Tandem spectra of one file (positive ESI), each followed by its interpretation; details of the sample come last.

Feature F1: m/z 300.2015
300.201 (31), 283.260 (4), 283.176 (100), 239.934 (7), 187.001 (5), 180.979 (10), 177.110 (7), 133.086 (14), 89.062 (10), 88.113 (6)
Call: Losses from the precursor: NH3 to 283.176. tR 774 s.

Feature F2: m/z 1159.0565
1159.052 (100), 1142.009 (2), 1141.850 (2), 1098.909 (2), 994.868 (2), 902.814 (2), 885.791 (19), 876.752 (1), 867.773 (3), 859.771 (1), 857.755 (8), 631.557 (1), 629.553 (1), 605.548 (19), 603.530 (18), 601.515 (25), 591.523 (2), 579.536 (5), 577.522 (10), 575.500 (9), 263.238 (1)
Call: Fragment formulas: 902.814 C57H108NO6+, 885.791 C57H105O6+, 857.755 C55H101O6+. Ion formula C73H140NO8+; adduct and structure open. tR 694 s.

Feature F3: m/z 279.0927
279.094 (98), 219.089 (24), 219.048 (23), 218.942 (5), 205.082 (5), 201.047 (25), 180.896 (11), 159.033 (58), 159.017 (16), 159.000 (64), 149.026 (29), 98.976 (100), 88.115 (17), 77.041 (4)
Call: Likely metal adduct ion. Estimated probability 0.62. tR 1069 s.

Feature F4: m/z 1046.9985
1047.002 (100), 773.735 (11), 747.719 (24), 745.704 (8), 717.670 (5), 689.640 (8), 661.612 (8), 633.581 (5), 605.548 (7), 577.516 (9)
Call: Main product ions: 773.735 C51H97O4+, 747.719 C49H95O4+, 745.704 C49H93O4+, 689.640 C45H85O4+, 661.612 C43H81O4+, 577.516 C37H69O4+. Ion C67H132NO6+, likely [M+NH4]+ of C67H128O6; structure open. Estimated probability 0.79. tR 753 s.

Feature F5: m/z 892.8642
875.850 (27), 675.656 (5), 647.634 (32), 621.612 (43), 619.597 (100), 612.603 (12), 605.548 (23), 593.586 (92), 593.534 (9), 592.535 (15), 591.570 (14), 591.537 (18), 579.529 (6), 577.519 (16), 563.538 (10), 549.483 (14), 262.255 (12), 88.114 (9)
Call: Ion formula C57H114NO5+; adduct and structure open. A better scan would help confirm this. tR 688 s.

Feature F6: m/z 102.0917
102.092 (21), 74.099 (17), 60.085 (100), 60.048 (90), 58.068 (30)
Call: Best ion formula, uncertain: C5H12NO+. tR 669 s.

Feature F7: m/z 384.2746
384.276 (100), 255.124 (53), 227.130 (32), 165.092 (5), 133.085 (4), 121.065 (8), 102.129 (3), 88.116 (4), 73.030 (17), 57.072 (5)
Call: Best ion formula, uncertain: C21H38NO5+. A better scan would help confirm this. Estimated probability 0.75. tR 674 s.

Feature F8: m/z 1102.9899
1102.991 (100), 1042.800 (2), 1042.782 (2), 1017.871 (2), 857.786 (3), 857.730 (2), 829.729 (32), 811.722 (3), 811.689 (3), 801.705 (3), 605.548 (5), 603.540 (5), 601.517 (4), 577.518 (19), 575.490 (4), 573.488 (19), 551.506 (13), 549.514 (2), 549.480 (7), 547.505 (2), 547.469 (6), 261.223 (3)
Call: Peaks explained: 857.786 C52H105O8+, 829.729 C53H97O6+, 261.223 C18H29O+. Best ion formula, uncertain: C69H132NO8+. tR 668 s.

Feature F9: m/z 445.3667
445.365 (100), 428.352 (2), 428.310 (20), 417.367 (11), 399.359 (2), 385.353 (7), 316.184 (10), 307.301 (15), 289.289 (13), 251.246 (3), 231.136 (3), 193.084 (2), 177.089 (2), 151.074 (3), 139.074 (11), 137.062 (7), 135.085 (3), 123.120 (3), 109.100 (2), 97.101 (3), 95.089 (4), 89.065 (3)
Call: Assigned ions: 307.301 C21H39O+, 289.289 C21H37+, 97.101 C7H13+. Best ion formula, uncertain: C29H49O3+. tR 672 s.

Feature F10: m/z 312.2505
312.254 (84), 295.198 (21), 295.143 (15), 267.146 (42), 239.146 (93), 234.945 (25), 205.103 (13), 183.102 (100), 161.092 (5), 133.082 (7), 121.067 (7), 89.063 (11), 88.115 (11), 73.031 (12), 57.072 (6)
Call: Tentatively NP-40, CC(C)(C)CC(C)(C)c1ccc(OCCOCCO)cc1 or a related isomer (C18H30O3, [M+NH4]+). tR 705 s.

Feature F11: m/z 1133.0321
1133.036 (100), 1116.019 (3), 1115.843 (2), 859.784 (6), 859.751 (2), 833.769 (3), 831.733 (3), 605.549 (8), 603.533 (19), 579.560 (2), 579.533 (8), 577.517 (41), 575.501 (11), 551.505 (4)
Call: Ion formula C71H138NO8+; adduct and structure open. tR 689 s.

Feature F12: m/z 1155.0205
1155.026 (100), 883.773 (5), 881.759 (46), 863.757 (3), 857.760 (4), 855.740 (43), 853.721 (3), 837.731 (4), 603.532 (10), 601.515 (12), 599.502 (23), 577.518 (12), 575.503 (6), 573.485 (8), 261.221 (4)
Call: Tentatively CCCCCC=CCC=CCCCCCCCC(=O)OCC(COC(=O)CCCCCCCC=CCC=CCCCCC)OC(=O)CCCCCC(CCCCCCCCCCC)OC(=O)CCCCCCCCCCCCCCC or a related isomer (C73H132O8, [M+NH4]+). Class: Glycerolipids. Estimated probability 0.53. tR 671 s.
Possible structures for C73H132O8 [M+NH4]+ (probability): CCCCCC=CCC=CCCCCCCCC(=O)OCC(COC(=O)CCCCCCCC=CCC=CCCCCC)OC(=O)CCCCCCCC(CCCCCCCCC)OC(=O)CCCCCCCCCCCCCCC 22% | CCCCCC=CCC=CCCCCCCCC(=O)OCC(COC(=O)CCCCCCCC=CCC=CCCCCC)OC(=O)CCCCCC(CCCCCCCCCCC)OC(=O)CCCCCCCCCCCCCCC 18% | CCCCCC=CCC=CCCCCCCCC(=O)OCC(COC(=O)CCCCCCCC=CCC=CCCCCC)OC(=O)CCCC(CCCCCCCCCCCCC)OC(=O)CCCCCCCCCCCCCCC 13% | something else 47%

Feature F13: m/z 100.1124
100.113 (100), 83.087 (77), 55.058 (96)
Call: Losses from the precursor: NH3 to 83.087. Ion formula C6H14N+; adduct and structure open. tR 1074 s.

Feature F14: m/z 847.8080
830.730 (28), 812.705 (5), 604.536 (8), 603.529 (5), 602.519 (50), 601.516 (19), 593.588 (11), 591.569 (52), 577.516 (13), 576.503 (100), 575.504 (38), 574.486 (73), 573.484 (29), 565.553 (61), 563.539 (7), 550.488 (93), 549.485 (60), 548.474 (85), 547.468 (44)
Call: Ion formula C55H107O5+; adduct and structure open. Another ion of the same compound would help confirm this. tR 670 s.

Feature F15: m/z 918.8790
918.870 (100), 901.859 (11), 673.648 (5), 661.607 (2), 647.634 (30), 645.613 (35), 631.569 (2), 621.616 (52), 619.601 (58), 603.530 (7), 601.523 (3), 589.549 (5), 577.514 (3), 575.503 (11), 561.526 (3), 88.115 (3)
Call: Losses from the precursor: NH3 to 901.859. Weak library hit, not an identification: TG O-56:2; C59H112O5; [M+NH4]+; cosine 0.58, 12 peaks. tR 688 s.

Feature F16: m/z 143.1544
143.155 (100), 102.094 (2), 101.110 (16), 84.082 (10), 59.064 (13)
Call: Losses from the precursor: C3H9N to 84.082. Best ion formula, uncertain: C8H19N2+. The call may need more than this one scan. tR 1077 s.

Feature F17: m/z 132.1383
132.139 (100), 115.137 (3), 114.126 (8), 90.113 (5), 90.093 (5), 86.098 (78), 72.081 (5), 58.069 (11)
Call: Losses from the precursor: C2H6O to 86.098. Ion formula C7H18NO+; adduct and structure open. A better scan would help confirm this. tR 672 s.

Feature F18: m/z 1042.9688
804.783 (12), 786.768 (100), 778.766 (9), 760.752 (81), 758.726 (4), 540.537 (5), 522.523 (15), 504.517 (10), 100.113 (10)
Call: Best ion formula, uncertain: C67H128NO6+. A better scan would help confirm this. Estimated probability 0.81. tR 676 s.

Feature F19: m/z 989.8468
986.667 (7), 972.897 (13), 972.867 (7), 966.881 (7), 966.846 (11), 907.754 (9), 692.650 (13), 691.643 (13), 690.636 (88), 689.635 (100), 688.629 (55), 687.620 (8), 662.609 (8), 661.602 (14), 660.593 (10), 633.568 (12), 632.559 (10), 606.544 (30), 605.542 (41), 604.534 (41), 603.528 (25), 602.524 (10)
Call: Ion formula C63H114NaO6+; adduct and structure open. Another ion of the same compound would help confirm this. tR 671 s.

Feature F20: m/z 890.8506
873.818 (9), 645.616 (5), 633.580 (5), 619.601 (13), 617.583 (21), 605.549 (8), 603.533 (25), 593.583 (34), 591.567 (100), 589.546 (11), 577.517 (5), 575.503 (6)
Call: Main product ions: 619.601 C41H79O3+, 605.549 C39H73O4+. Ion formula C57H112NO5+; adduct and structure open. tR 673 s.

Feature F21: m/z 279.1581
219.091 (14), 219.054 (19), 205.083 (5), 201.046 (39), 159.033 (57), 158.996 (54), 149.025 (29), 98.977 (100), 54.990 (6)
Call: Probably not a sample metabolite as such: calcium adduct ion, CaC10H27N2O4+. Estimated probability 0.73. tR 690 s.

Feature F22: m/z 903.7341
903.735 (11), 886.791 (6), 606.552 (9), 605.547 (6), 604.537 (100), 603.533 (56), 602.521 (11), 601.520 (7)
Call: Best ion formula, uncertain: C57H100NaO6+. tR 716 s.

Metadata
Organism or sample type: Homo sapiens
Run details: treatment: before acute exercise; method: QTOF positive mode; material: subcutaneous adipose tissue
Study: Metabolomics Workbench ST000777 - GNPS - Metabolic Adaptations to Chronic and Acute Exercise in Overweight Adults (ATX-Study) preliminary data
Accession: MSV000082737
